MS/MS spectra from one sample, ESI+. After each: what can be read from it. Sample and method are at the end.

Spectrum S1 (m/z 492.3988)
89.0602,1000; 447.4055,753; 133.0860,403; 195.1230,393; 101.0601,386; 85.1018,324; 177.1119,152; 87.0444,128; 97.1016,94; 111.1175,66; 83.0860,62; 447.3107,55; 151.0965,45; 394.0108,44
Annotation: Small ions: 111.1175 C8H15+, 101.0601 C5H9O2+, 97.1016 C7H13+, 89.0602 C4H9O2+, 87.0444 C4H7O2+, 85.1018 C6H13+, 83.0860 C6H11+. Commonly read as 89.0602 (polyethylene glycol unit), though other structures fit. No confident formula. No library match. RT 8.4 min.

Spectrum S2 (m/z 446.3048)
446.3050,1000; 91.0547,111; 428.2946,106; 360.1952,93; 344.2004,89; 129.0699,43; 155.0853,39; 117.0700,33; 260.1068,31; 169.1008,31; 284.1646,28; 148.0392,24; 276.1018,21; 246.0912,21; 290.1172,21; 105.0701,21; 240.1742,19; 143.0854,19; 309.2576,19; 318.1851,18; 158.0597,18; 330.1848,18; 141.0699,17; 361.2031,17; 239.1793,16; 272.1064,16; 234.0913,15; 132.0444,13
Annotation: C30H40NO2+; most likely C30H39NO2 as [M+H]+. No structure assigned. Estimated probability 0.81. RT 8.4 min.
Annotated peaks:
  91.0547 = C7H7+
  105.0701 = C8H9+
  117.0700 = C9H9+
  129.0699 = C10H9+
  132.0444 = C8H6NO+
  141.0699 = C11H9+
  143.0854 = C11H11+
  148.0392 = C8H6NO2+
  155.0853 = C12H11+
  158.0597 = C10H8NO+
  169.1008 = C13H13+
  234.0913 = C16H12NO+
  239.1793 = C18H23+
  240.1742 = C17H22N+
  246.0912 = C17H12NO+
  260.1068 = C18H14NO+
  276.1018 = C18H14NO2+
  284.1646 = C18H22NO2+
  290.1172 = C19H16NO2+
  309.2576 = C23H33+
  318.1851 = C22H24NO+
  330.1848 = C23H24NO+
  344.2004 = C24H26NO+
  360.1952 = C24H26NO2+ (C6H14 lost)
  361.2031 = C24H27NO2+•
  428.2946 = C30H38NO+ (H2O lost)
  446.3050 = C30H40NO2+ precursor

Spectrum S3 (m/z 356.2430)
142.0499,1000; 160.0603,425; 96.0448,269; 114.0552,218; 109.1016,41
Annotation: C19H34NO5+; most likely C19H33NO5 as [M+H]+. No structure assigned. Likely class: Carboxylic acids and derivatives. Estimated probability 0.85. RT 8.4 min.
Annotated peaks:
  96.0448 = C5H6NO+
  109.1016 = C8H13+
  114.0552 = C5H8NO2+
  142.0499 = C6H8NO3+
  160.0603 = C6H10NO4+

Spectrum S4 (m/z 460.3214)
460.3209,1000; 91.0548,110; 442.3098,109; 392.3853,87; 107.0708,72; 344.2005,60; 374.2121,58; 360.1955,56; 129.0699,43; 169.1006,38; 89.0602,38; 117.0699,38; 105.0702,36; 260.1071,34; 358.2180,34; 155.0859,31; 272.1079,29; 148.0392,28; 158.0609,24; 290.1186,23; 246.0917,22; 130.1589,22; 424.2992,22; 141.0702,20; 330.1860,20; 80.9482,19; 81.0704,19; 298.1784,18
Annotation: Tentative composition C31H42NO2+. Estimated probability 0.57. RT 8.8 min.
Annotated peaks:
  81.0704 = C6H9+
  91.0548 = C7H7+
  105.0702 = C8H9+
  117.0699 = C9H9+
  129.0699 = C10H9+
  130.1589 = C8H20N+
  141.0702 = C11H9+
  148.0392 = C8H6NO2+
  155.0859 = C12H11+
  158.0609 = C10H8NO+
  169.1006 = C13H13+
  246.0917 = C17H12NO+
  260.1071 = C18H14NO+
  290.1186 = C19H16NO2+
  330.1860 = C23H24NO+
  344.2005 = C24H26NO+
  358.2180 = C25H28NO+
  360.1955 = C24H26NO2+
  374.2121 = C25H28NO2+ (C6H14 lost)
  424.2992 = C31H38N+ (2 H2O lost)
  442.3098 = C31H40NO+ (H2O lost)
  460.3209 = C31H42NO2+ precursor

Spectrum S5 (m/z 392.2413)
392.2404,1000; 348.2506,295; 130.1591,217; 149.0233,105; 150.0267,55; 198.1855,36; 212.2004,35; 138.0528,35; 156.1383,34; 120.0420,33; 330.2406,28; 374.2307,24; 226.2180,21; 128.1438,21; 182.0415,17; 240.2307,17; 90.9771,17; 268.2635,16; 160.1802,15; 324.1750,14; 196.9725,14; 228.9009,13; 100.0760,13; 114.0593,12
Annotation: Tentative composition C20H35NNaO5+. Estimated probability 0.61. RT 8.9 min.
Annotated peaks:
  100.0760 = C5H10NO+
  120.0420 = C5H7NNaO+
  128.1438 = C8H18N+
  130.1591 = C8H20N+
  138.0528 = C5H9NNaO2+
  149.0233 = C8H5O3+
  156.1383 = C9H18NO+
  182.0415 = C6H9NNaO4+
  198.1855 = C12H24NO+
  212.2004 = C13H26NO+
  226.2180 = C14H28NO+
  268.2635 = C17H34NO+
  330.2406 = C19H33NNaO2+ (CH2O3 lost)
  348.2506 = C19H35NNaO3+ (CO2 lost)
  374.2307 = C20H33NNaO4+ (H2O lost)
  392.2404 = C20H35NNaO5+ precursor

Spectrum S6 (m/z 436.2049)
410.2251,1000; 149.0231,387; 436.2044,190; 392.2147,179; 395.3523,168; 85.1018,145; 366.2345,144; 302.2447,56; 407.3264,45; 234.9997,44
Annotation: Losses from the precursor: CO2 to 392.2147. Small ions: 85.1018 C6H13+. No confident formula. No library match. RT 8.9 min.

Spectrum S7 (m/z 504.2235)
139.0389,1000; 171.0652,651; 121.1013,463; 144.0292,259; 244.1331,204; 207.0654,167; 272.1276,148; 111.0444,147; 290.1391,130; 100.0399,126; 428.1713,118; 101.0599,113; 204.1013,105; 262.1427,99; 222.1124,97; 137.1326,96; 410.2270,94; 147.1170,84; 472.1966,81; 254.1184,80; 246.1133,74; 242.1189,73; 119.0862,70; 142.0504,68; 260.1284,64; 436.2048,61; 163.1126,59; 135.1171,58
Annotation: C26H34NO9+; most likely C26H33NO9 as [M+H]+. No structure assigned. Estimated probability 0.70. RT 8.9 min.
Possible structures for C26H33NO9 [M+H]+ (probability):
  Antibiotic BU-2313 B, COC(=O)C1C(C)OC2(C)CC(=O)C3OC12OC(C(C)C=C(C)C=CC(O)=C1C(=O)CNC1=O)C3C (10%)
  COC(=O)C1C(C)OC2C(C)C(=O)C3OC21OC(C(C)C=C(C)C=CC(O)=C1C(=O)CNC1=O)C3C (10%)
  COC(=O)C(C)C1OC12CC(=O)C1OC2(C)OC(C(C)C=C(C)C=CC(=O)C2=C(O)NCC2=O)C1C (5%)
  none of these (75%)
Annotated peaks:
  100.0399 = C4H6NO2+
  101.0599 = C5H9O2+
  111.0444 = C6H7O2+
  119.0862 = C9H11+
  121.1013 = C9H13+
  135.1171 = C10H15+
  137.1326 = C10H17+
  139.0389 = C7H7O3+
  142.0504 = C6H8NO3+
  144.0292 = C5H6NO4+
  147.1170 = C11H15+
  163.1126 = C11H15O+
  171.0652 = C8H11O4+
  204.1013 = C12H14NO2+
  207.0654 = C11H11O4+
  222.1124 = C12H16NO3+
  242.1189 = C15H16NO2+
  244.1331 = C15H18NO2+
  246.1133 = C14H16NO3+
  254.1184 = C16H16NO2+
  260.1284 = C15H18NO3+
  262.1427 = C15H20NO3+
  272.1276 = C16H18NO3+
  290.1391 = C16H20NO4+
  428.1713 = C23H26NO7+ (C3H8O2 lost)
  472.1966 = C25H30NO8+ (CH4O lost)

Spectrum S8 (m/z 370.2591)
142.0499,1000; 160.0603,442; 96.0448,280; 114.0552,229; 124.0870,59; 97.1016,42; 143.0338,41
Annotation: C20H36NO5+; most likely C20H35NO5 as [M+H]+. No structure assigned. Estimated probability 0.84. RT 9.0 min.
Annotated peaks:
  96.0448 = C5H6NO+
  97.1016 = C7H13+
  114.0552 = C5H8NO2+
  142.0499 = C6H8NO3+
  143.0338 = C6H7O4+
  160.0603 = C6H10NO4+

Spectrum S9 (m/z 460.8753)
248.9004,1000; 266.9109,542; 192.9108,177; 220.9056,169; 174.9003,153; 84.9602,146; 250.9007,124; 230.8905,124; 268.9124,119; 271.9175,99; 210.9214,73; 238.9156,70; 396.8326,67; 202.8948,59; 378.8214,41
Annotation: Likely inorganic or metal-containing ion. Estimated probability 0.80. RT 9.0 min.

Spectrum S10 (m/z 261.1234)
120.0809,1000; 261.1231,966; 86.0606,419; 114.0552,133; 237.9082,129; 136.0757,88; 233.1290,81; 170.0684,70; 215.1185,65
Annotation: Tentatively cyclo(Phe-4-Hyp), O=C1C(Cc2ccccc2)N=C(O)C2CC(O)CN12 or a related isomer (C14H16N2O3, [M+H]+). Likely class: Carboxylic acids and derivatives. Estimated probability 0.59. RT 11.4 min.
Possible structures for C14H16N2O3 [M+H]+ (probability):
  cyclo(Phe-4-Hyp), O=C1C(Cc2ccccc2)N=C(O)C2CC(O)CN12 (36%)
  cyclo(-L-Phe-D-6-Hyp), O=C1C(Cc2ccccc2)N=C(O)C2(O)CCCN12 (10%)
  none of these (54%)
Annotated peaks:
  86.0606 = C4H8NO+
  114.0552 = C5H8NO2+
  120.0809 = C8H10N+
  136.0757 = C8H10NO+
  215.1185 = C13H15N2O+ (CH2O2 lost)
  233.1290 = C13H17N2O2+ (CO lost)
  261.1231 = C14H17N2O3+ precursor

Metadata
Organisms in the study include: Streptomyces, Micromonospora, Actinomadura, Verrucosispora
Acquired on: Q Exactive
Method: Q Exactive, C18, positive mode
Strain: PTE-025
Extract: ethyl acetate
Time: 7 days
Medium: medium A1
Material: bacterial culture crude extract
Data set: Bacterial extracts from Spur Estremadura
